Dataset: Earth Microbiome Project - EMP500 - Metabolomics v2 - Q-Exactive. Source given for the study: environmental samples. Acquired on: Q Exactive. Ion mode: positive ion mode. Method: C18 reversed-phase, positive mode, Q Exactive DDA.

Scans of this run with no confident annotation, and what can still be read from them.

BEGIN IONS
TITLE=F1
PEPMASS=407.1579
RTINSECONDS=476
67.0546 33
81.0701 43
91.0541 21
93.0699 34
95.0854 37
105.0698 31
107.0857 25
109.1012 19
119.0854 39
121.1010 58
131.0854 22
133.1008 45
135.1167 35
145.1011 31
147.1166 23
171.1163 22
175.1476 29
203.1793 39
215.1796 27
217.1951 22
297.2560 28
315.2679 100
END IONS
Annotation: By mass alone: 171.1163 C13H15+, 147.1166 C11H15+, 145.1011 C11H13+, 135.1167 C10H15+, 133.1008 C10H13+, 131.0854 C10H11+, 121.1010 C9H13+, 119.0854 C9H11+, 109.1012 C8H13+, 107.0857 C8H11+, 105.0698 C8H9+, 95.0854 C7H11+, 93.0699 C7H9+, 91.0541 C7H7+, 81.0701 C6H9+, 67.0546 C5H7+. Commonly read as 91.0541 (benzyl or tropylium), though other structures fit.

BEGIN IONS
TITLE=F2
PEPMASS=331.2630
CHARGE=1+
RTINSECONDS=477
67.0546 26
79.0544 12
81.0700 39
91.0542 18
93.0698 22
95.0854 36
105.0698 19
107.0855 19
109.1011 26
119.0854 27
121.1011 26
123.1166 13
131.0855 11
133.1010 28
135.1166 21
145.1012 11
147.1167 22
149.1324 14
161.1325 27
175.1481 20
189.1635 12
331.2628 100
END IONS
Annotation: A weak lead: FA 22:4;O, C22H36O3, [M+H-H2O]+. Confidence 0.84.
Annotated peaks: 67.0546 C5H7+; 79.0544 C6H7+; 81.0700 C6H9+; 91.0542 C7H7+; 93.0698 C7H9+; 95.0854 C7H11+; 105.0698 C8H9+; 107.0855 C8H11+; 109.1011 C8H13+; 119.0854 C9H11+; 121.1011 C9H13+; 123.1166 C9H15+; 131.0855 C10H11+; 133.1010 C10H13+; 135.1166 C10H15+; 145.1012 C11H13+; 147.1167 C11H15+; 149.1324 C11H17+; 161.1325 C12H17+; 175.1481 C13H19+; 189.1635 C14H21+; 331.2628 C22H35O2+ (precursor)

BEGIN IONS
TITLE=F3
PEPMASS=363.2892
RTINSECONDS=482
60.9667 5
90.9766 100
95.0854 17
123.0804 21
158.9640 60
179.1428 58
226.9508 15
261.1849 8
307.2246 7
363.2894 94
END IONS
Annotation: Composition C23H39O3+; not identified further. A better scan would help confirm this.
